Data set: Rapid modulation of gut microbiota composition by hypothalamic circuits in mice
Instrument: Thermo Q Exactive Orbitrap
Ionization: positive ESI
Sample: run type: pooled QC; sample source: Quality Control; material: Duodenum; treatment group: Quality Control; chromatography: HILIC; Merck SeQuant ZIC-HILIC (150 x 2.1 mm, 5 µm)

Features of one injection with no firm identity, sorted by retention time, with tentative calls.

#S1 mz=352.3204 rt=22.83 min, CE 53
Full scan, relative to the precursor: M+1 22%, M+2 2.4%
67.0544(26%) = C5H7+
68.0576(14%)
70.0652(20%) = C4H8N+
72.0809(100%) = C4H10N+
73.0841(31%)
81.0699(31%) = C6H9+
82.0342(14%)
83.9849(12%)
90.0916(24%) = C4H12NO+
137.1810(11%)
-> Tentatively 2-(dimethylamino)ethyl (9Z,12Z)-octadeca-9,12-dienoate, CCCCCC=CCC=CCCCCCCCC(=O)OCCN(C)C or a related isomer (C22H41NO2, [M+H]+). Class: Fatty Acyls.
Ranked candidates for C22H41NO2 [M+H]+: 0.27 2-(dimethylamino)ethyl (9Z,12Z)-octadeca-9,12-dienoate, CCCCCC=CCC=CCCCCCCCC(=O)OCCN(C)C; 0.04 CCCCCC=CCC=CCCCCCCCC(=O)OC(C)N(C)C (in silico); 0.69 not listed

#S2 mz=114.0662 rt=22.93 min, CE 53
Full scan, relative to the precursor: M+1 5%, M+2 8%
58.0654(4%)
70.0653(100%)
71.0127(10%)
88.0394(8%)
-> Likely formula C4H7N3O ([M+H]+, ion C4H8N3O+).

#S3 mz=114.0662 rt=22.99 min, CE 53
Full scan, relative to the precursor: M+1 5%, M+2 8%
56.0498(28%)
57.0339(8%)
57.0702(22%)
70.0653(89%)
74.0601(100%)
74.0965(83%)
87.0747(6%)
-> The ion is C4H8N3O+. A better scan would help confirm this.

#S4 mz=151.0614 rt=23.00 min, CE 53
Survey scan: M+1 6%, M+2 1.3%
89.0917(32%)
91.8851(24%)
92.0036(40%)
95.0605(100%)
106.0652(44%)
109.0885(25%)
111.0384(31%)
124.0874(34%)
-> The ion is C6H7N4O+. A better scan would help confirm this. Some main peaks are unassigned, so the spectrum may be mixed.

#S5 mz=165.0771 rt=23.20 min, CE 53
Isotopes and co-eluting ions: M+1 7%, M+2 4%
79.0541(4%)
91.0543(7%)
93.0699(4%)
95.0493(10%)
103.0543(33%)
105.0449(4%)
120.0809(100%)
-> The ion is C7H9N4O+. A better scan would help confirm this. Some main peaks are unassigned, so the spectrum may be mixed.

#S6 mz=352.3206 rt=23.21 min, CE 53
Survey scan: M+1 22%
55.0547(14%) = C4H7+
67.0544(30%) = C5H7+
69.0699(10%) = C5H9+
72.0809(100%) = C4H10N+
73.0843(21%)
73.9727(11%)
81.0700(21%) = C6H9+
90.0914(29%) = C4H12NO+
95.0855(11%) = C7H11+
122.8916(11%)
-> Tentatively 2-(dimethylamino)ethyl (9Z,12Z)-octadeca-9,12-dienoate, CCCCCC=CCC=CCCCCCCCC(=O)OCCN(C)C or a related isomer (C22H41NO2, [M+H]+). Class: Fatty Acyls.
Ranked candidates for C22H41NO2 [M+H]+: 0.53 2-(dimethylamino)ethyl (9Z,12Z)-octadeca-9,12-dienoate, CCCCCC=CCC=CCCCCCCCC(=O)OCCN(C)C; 0.05 N-(1-hydroxybutan-2-yl)octadeca-9,12-dienamide, CCCCCC=CCC=CCCCCCCCC(=O)NC(CC)CO; 0.42 not listed

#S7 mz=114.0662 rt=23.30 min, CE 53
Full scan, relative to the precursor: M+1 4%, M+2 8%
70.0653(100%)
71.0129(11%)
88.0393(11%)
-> Likely formula C4H7N3O ([M+H]+, ion C4H8N3O+).

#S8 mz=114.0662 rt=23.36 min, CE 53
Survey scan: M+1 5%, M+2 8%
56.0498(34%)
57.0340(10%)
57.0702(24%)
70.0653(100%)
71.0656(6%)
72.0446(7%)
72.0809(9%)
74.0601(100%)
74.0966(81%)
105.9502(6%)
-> The ion is C4H8N3O+. A better scan would help confirm this.

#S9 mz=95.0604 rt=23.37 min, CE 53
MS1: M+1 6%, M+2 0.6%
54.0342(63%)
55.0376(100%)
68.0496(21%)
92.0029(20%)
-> The ion is C5H7N2+. Possibly formed in the source. Some main peaks are unassigned, so the spectrum may be mixed.

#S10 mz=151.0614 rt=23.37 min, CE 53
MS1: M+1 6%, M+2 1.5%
56.0499(33%) = C3H6N+ (loss of C3HN3O)
92.0029(37%)
95.0604(100%) = C5H7N2+ (loss of CN2O)
106.0650(60%)
111.0550(31%) = C5H7N2O+ (loss of CN2)
-> Likely formula C6H6N4O ([M+H]+, ion C6H7N4O+). Class: Imidazopyrimidines. A better scan would help confirm this.
Ranked candidates for C6H6N4O [M+H]+: 0.20 1-Methylhypoxanthine, Cn1cnc2nc[nH]c2c1=O; 0.06 7-methyl-1H-purin-6-one, Cn1cnc2nc[nH]c(=O)c21; 0.05 Cn1cnc(O)c2ncnc1-2 (in silico); 0.03 9-methyl-1H-purin-6-one, Cn1cnc2c(=O)[nH]cnc21; 0.66 not listed

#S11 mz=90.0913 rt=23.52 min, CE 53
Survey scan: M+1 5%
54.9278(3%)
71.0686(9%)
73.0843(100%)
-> Ion formula probably C4H12NO+. Some main peaks are unassigned, so the spectrum may be mixed.

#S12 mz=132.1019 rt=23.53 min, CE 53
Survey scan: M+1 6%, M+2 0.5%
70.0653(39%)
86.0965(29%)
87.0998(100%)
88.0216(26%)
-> Likely formula C6H13NO2 ([M+H]+, ion C6H14NO2+). Some main peaks are unassigned, so the spectrum may be mixed.

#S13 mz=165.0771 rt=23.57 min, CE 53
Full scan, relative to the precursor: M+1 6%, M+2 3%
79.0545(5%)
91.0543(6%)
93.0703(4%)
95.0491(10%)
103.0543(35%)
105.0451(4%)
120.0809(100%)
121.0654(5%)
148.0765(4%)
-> The ion is C7H9N4O+. A better scan would help confirm this. Some main peaks are unassigned, so the spectrum may be mixed.

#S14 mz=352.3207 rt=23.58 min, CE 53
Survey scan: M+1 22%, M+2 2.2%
55.0546(9%) = C4H7+
67.0543(23%) = C5H7+
69.0700(10%) = C5H9+
70.0652(11%) = C4H8N+
72.0808(100%) = C4H10N+
73.0843(15%)
79.0542(9%) = C6H7+
81.0701(14%) = C6H9+
90.0912(10%) = C4H12NO+
187.1538(8%)
-> Tentatively 2-(dimethylamino)ethyl (9Z,12Z)-octadeca-9,12-dienoate, CCCCCC=CCC=CCCCCCCCC(=O)OCCN(C)C or a related isomer (C22H41NO2, [M+H]+).
Ranked candidates for C22H41NO2 [M+H]+: 0.53 2-(dimethylamino)ethyl (9Z,12Z)-octadeca-9,12-dienoate, CCCCCC=CCC=CCCCCCCCC(=O)OCCN(C)C; 0.05 N-(1-hydroxybutan-2-yl)octadeca-9,12-dienamide, CCCCCC=CCC=CCCCCCCCC(=O)NC(CC)CO; 0.42 not listed

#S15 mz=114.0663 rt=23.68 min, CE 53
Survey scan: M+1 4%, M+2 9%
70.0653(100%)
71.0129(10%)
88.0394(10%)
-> Likely formula C4H7N3O ([M+H]+, ion C4H8N3O+).

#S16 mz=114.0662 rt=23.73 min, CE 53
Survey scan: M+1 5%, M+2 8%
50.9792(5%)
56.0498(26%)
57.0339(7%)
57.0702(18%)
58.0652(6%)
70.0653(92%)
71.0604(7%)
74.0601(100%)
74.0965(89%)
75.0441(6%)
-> The ion is C4H8N3O+. A better scan would help confirm this.

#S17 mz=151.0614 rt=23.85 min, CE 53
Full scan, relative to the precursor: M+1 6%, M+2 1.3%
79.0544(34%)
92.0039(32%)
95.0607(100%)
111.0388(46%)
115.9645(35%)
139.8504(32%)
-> Ion formula probably C6H7N4O+. Some main peaks are unassigned, so the spectrum may be mixed.

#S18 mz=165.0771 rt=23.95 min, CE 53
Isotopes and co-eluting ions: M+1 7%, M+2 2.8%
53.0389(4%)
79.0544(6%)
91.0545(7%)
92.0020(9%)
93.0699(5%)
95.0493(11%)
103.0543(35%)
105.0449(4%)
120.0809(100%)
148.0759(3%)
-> The ion is C7H9N4O+. A better scan would help confirm this. Some main peaks are unassigned, so the spectrum may be mixed.

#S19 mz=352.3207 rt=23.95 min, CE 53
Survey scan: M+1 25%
55.0547(19%) = C4H7+
57.0581(9%)
67.0544(31%) = C5H7+
70.0652(11%) = C4H8N+
72.0809(100%) = C4H10N+
73.0843(23%)
81.0700(12%) = C6H9+
90.0915(19%) = C4H12NO+
173.7850(11%)
271.7892(10%)
-> Tentatively 2-(dimethylamino)ethyl (9Z,12Z)-octadeca-9,12-dienoate, CCCCCC=CCC=CCCCCCCCC(=O)OCCN(C)C or a related isomer (C22H41NO2, [M+H]+). Class: Fatty Acyls.
Ranked candidates for C22H41NO2 [M+H]+: 0.52 2-(dimethylamino)ethyl (9Z,12Z)-octadeca-9,12-dienoate, CCCCCC=CCC=CCCCCCCCC(=O)OCCN(C)C; 0.05 N-(1-hydroxybutan-2-yl)octadeca-9,12-dienamide, CCCCCC=CCC=CCCCCCCCC(=O)NC(CC)CO; 0.43 not listed

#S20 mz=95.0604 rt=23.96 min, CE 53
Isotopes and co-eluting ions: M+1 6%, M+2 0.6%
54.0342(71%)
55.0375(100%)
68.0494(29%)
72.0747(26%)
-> The ion is C5H7N2+. Some main peaks are unassigned, so the spectrum may be mixed.

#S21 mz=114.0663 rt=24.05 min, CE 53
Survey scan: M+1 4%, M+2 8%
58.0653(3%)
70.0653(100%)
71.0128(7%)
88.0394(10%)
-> Likely formula C4H7N3O ([M+H]+, ion C4H8N3O+).

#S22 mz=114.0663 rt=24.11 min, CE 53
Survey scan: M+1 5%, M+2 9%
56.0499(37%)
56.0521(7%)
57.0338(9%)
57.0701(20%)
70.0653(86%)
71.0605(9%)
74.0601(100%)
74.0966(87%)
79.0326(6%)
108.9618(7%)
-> The ion is C4H8N3O+. A better scan would help confirm this.

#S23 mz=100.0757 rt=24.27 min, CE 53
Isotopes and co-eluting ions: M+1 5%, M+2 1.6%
56.0496(4%) = C3H6N+ (loss of C2H4O)
58.0654(14%) = C3H8N+ (loss of C2H2O)
60.0447(3%)
61.0288(26%)
61.0400(100%)
70.0654(7%) = C4H8N+ (loss of CH2O)
72.0445(32%) = C3H6NO+ (loss of C2H4)
87.0680(99%)
-> The ion is C5H10NO+.

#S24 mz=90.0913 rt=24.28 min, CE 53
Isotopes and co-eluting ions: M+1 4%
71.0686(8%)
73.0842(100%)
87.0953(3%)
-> Ion formula probably C4H12NO+. Some main peaks are unassigned, so the spectrum may be mixed.

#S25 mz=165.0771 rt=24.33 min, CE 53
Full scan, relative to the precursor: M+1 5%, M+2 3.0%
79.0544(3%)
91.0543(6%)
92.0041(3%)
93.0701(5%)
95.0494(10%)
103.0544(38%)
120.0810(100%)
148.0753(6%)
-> The ion is C7H9N4O+. A better scan would help confirm this. Some main peaks are unassigned, so the spectrum may be mixed.

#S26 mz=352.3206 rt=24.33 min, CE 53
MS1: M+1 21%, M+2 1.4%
67.0544(30%) = C5H7+
68.0576(12%)
70.0654(18%) = C4H8N+
72.0809(100%) = C4H10N+
73.0843(27%)
79.0545(14%) = C6H7+
81.0699(15%) = C6H9+
90.0916(24%) = C4H12NO+
91.0946(10%)
114.0672(14%)
-> Tentatively 2-(dimethylamino)ethyl (9Z,12Z)-octadeca-9,12-dienoate, CCCCCC=CCC=CCCCCCCCC(=O)OCCN(C)C or a related isomer (C22H41NO2, [M+H]+). Class: Fatty Acyls.
Ranked candidates for C22H41NO2 [M+H]+: 0.53 2-(dimethylamino)ethyl (9Z,12Z)-octadeca-9,12-dienoate, CCCCCC=CCC=CCCCCCCCC(=O)OCCN(C)C; 0.05 N-(1-hydroxybutan-2-yl)octadeca-9,12-dienamide, CCCCCC=CCC=CCCCCCCCC(=O)NC(CC)CO; 0.42 not listed

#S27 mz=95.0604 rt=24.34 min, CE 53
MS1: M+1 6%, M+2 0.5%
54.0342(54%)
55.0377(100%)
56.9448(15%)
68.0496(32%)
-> The ion is C5H7N2+. Some main peaks are unassigned, so the spectrum may be mixed.

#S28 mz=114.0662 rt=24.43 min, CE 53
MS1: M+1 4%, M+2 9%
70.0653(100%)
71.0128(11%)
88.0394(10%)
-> Likely formula C4H7N3O ([M+H]+, ion C4H8N3O+).

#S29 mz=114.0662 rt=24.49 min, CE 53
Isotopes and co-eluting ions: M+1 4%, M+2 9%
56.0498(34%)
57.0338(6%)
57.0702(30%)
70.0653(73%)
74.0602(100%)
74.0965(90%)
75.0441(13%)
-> The ion is C4H8N3O+. A better scan would help confirm this.

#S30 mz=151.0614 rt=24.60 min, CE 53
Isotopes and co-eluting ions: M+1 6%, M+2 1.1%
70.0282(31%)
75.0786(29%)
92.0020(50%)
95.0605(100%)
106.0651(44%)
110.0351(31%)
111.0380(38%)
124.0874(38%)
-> The ion is C6H7N4O+. A better scan would help confirm this.

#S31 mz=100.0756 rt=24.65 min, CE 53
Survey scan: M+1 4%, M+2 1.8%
56.0499(4%) = C3H6N+ (loss of C2H4O)
58.0657(11%) = C3H8N+ (loss of C2H2O)
60.0448(3%)
61.0287(28%)
61.0399(100%)
70.0654(7%) = C4H8N+ (loss of CH2O)
72.0445(29%) = C3H6NO+ (loss of C2H4)
75.9418(3%)
87.0679(99%)
-> The ion is C5H10NO+.

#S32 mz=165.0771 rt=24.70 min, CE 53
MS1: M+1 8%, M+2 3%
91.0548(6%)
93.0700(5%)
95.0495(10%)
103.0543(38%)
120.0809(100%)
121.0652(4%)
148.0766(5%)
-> The ion is C7H9N4O+. A better scan would help confirm this. Some main peaks are unassigned, so the spectrum may be mixed.

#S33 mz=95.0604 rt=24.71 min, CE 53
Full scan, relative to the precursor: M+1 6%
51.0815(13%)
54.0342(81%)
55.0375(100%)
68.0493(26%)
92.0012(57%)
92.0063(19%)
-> The ion is C5H7N2+. Some main peaks are unassigned, so the spectrum may be mixed.

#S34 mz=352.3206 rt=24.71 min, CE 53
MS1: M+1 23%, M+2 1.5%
55.0546(13%) = C4H7+
67.0545(31%) = C5H7+
70.0651(19%) = C4H8N+
72.0809(100%) = C4H10N+
73.0843(14%)
81.0702(19%) = C6H9+
90.0916(17%) = C4H12NO+
91.9986(12%)
92.0042(27%)
95.0854(13%) = C7H11+
-> Tentatively 2-(dimethylamino)ethyl (9Z,12Z)-octadeca-9,12-dienoate, CCCCCC=CCC=CCCCCCCCC(=O)OCCN(C)C or a related isomer (C22H41NO2, [M+H]+). Class: Fatty Acyls.
Ranked candidates for C22H41NO2 [M+H]+: 0.52 2-(dimethylamino)ethyl (9Z,12Z)-octadeca-9,12-dienoate, CCCCCC=CCC=CCCCCCCCC(=O)OCCN(C)C; 0.05 N-(1-hydroxybutan-2-yl)octadeca-9,12-dienamide, CCCCCC=CCC=CCCCCCCCC(=O)NC(CC)CO; 0.43 not listed
